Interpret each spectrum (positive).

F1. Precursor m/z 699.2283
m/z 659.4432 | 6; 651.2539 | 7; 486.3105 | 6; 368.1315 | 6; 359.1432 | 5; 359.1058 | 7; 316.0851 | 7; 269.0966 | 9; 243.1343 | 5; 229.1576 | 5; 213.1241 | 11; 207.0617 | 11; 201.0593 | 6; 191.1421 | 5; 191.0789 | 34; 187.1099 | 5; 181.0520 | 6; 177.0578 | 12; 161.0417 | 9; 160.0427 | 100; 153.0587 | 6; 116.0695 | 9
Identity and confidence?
Ion formula probably C32H39N6O8S2+. RT = 3.6 min.
Peak assignments: 213.1241 = C10H17N2O3+; 191.1421 = C13H19O+; 177.0578 = C7H13O3S+; 160.0427 = C6H10NO2S+; 153.0587 = C5H13O3S+
Candidates for C32H38N6O8S2 [M+H]+, with the chance of each: CC1(C)SC(C(NC(=O)C(N)c2ccccc2)C(=O)NC(C(=O)NC2C(=O)N3C2SC(C)(C)C3C(=O)O)c2ccccc2)NC1C(=O)O: 40%; none of these: 60%

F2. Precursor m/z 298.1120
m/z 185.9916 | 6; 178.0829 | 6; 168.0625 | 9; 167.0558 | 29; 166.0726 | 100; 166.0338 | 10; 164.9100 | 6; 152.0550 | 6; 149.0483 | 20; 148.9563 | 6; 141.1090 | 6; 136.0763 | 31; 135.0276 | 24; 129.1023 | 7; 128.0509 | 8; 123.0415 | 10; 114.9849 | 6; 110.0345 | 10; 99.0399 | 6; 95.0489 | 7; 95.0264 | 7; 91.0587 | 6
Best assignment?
The ion is C11H16N5O5+. A better scan would help confirm this. RT = 1.1 min.
Peak assignments: 178.0829 = C5H12N3O4+; 168.0625 = C3H10N3O5+; 167.0558 = C6H7N4O2+; 166.0726 = C6H8N5O+; 152.0550 = C4H10NO5+; 136.0763 = C8H10NO+; 129.1023 = C6H13N2O+; 110.0345 = C4H4N3O+; 95.0489 = C6H7O+

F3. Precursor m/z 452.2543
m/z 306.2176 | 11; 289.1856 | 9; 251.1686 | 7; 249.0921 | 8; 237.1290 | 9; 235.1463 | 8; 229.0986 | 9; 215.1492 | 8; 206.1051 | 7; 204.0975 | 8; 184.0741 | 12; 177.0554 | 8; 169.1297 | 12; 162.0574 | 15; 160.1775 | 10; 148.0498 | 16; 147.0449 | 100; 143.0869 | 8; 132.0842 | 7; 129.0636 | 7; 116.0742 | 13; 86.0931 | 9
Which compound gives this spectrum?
Ion formula probably C26H34N3O4+. RT = 3.9 min.
Peak assignments: 306.2176 = C17H28N3O2+; 249.0921 = C17H13O2+; 204.0975 = C7H14N3O4+; 184.0741 = C9H12O4+•; 177.0554 = C10H9O3+; 147.0449 = C9H7O2+

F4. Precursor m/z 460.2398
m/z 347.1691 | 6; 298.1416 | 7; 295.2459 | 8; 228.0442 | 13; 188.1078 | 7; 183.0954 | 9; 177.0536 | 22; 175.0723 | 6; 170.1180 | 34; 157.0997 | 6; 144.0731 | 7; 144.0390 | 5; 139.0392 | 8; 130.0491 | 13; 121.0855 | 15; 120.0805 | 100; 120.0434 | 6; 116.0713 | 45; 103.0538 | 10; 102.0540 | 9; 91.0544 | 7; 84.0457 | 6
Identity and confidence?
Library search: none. No formula scored well. Small ions: 170.1180 C9H16NO2+, 139.0392 C7H7O3+, 130.0491 C5H8NO3+, 120.0805 C8H10N+, 116.0713 C5H10NO2+, 103.0538 C8H7+, 102.0540 C4H8NO2+, 91.0544 C7H7+. RT = 4.5 min

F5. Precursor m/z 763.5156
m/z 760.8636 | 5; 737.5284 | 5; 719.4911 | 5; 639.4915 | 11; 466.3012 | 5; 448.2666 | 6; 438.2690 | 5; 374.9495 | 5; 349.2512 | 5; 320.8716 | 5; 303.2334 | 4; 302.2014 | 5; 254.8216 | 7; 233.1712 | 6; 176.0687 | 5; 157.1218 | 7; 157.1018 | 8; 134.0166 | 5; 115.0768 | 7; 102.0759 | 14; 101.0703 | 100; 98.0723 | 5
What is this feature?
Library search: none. No formula scored well. Small ions: 157.1018 C12H13+, 101.0703 C4H9N2O+. RT = 11.8 min

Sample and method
Sample origin: Mus musculus
Mass spectrometer: maXis
Study design: Mouse fecal samples were collected longitudinally before and after antibiotic treatment, with mice gavaged with different bile acids. The design follows each mouse over time: pre-antibiotic, during treatment, and recovery.
Preparation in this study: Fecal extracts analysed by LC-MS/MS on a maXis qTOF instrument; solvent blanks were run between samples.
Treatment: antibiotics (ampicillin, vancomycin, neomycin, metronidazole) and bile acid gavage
Method: maXis qTOF, LC-MS/MS
Material: feces
Time: 24 hours
Study: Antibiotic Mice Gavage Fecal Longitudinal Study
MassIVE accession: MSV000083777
